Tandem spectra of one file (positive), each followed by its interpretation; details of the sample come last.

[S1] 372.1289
**Dominant, 30-100%** 74.0970, 114.0915, 228.1590
**Intermediate, 5-30%** 57.0705 [C4H9+], 69.0702 [C5H9+], 96.0810, 128.1069, 132.1023, 173.0956 [C12H13O+], 227.1739, 241.1550, 245.0799, 245.1860, 290.1030 [C15H16NO5+], 291.0877 [C15H15O6+], 294.0972 [C14H16NO6+], 303.3287, 309.0956, 309.1325, 320.6676, 326.1219, 336.1066, 337.0880
**Minor, 0-5%** 82.0652, 85.0760, 90.9356, 143.0848, 163.0752 [C10H11O2+], 178.0860 [C10H12NO2+], 251.0843, 273.0759 [C15H13O5+], 273.1118
Annotation: Best ion formula, uncertain: C16H22NO9+. A better scan would help confirm this. (p = 0.86). Retention time: 2.4 min.

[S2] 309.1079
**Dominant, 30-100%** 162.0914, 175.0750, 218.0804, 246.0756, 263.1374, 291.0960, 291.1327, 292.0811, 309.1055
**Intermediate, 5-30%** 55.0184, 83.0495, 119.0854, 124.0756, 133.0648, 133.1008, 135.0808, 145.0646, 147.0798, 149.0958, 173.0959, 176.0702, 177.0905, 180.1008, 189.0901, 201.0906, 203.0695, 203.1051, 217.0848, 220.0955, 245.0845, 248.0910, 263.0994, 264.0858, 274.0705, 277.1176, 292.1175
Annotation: Best ion formula, uncertain: C14H17N2O6+. A better scan would help confirm this. Retention time: 2.4 min.

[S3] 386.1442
**Dominant, 30-100%** 74.0970
**Intermediate, 5-30%** 57.0707 [C4H9+], 114.0915, 189.0913 [C12H13O2+], 217.0872 [C13H13O3+], 220.0220 [C7H8O8+•], 305.1019 [C16H17O6+], 323.1107, 351.1045
**Minor, 0-5%** 147.0801 [C10H11O+], 153.0542 [C8H9O3+], 163.0759 [C10H11O2+], 173.0943, 209.0607, 215.1068 [C14H15O2+], 287.0919 [C16H15O5+], 287.1262, 336.1109, 350.1264
Annotation: Best ion formula, uncertain: C17H24NO9+. A better scan would help confirm this. (p = 0.77). Retention time: 2.5 min.

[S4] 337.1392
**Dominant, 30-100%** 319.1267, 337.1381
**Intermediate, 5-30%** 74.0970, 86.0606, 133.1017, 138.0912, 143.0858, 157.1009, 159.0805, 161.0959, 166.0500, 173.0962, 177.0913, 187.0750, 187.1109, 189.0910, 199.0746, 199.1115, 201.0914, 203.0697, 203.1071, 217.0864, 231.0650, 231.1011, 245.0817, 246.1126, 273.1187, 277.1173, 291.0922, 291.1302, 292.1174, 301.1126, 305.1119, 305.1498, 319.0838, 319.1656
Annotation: Precursor loses CH3NO to 292.1174. By mass alone: 159.0805 C11H11O+, 143.0858 C11H11+, 138.0912 C8H12NO+, 133.1017 C10H13+, 86.0606 C4H8NO+, 74.0970 C4H12N+. No confident formula. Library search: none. Retention time: 2.5 min.

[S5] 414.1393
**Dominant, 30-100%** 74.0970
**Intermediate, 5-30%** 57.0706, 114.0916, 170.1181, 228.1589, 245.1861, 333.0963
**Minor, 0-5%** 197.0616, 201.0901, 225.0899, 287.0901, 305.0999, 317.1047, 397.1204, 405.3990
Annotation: By mass alone: 170.1181 C9H16NO2+, 114.0916 C6H12NO+, 74.0970 C4H12N+. No confident formula. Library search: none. Retention time: 2.5 min.

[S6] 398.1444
**Dominant, 30-100%** 74.0970 [C4H12N+]
**Intermediate, 5-30%** 57.0705 [C4H9+], 109.0649 [C7H9O+], 189.0911 [C12H13O2+], 229.0845, 299.0913 [C17H15O5+], 334.1304 [C17H20NO6+], 362.1248 [C18H20NO7+], 363.1086 [C18H19O8+], 380.1351 [C18H22NO8+]
**Minor, 0-5%** 70.0657, 75.0101, 126.1100, 140.0699, 171.0799 [C12H11O+], 204.0666 [C11H10NO3+], 218.0813 [C12H12NO3+], 254.1544, 262.1073 [C14H16NO4+], 288.1266, 338.1247 [C16H20NO7+]
Annotation: Best ion formula, uncertain: C18H24NO9+. A better scan would help confirm this. (p = 0.82). Retention time: 2.5 min.

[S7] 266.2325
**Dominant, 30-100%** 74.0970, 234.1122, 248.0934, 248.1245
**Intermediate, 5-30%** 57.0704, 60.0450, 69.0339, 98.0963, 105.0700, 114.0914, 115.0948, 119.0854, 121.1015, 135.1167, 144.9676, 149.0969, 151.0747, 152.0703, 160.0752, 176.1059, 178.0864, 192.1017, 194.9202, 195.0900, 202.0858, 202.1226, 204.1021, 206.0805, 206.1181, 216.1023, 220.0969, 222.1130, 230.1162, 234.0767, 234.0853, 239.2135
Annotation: By mass alone: 74.0970 C4H12N+, 60.0450 C2H6NO+, 57.0704 C4H9+. No confident formula. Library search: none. Retention time: 2.5 min.

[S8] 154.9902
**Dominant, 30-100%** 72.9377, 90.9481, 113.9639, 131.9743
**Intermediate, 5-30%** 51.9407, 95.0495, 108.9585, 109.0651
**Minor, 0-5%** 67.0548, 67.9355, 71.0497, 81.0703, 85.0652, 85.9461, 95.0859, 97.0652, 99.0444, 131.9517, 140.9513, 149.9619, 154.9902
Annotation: Reads as inorganic or metal-containing ion. (p = 0.80). Retention time: 2.5 min.

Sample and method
Source given for the study: environmental samples
Acquired on: Q Exactive
Preparation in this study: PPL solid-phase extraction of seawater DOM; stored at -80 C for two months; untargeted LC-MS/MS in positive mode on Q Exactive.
Time: start (T0)
Setting: shipboard incubation experiment
Depth: 5m
Method: LC-MS/MS positive mode, Q Exactive
Material: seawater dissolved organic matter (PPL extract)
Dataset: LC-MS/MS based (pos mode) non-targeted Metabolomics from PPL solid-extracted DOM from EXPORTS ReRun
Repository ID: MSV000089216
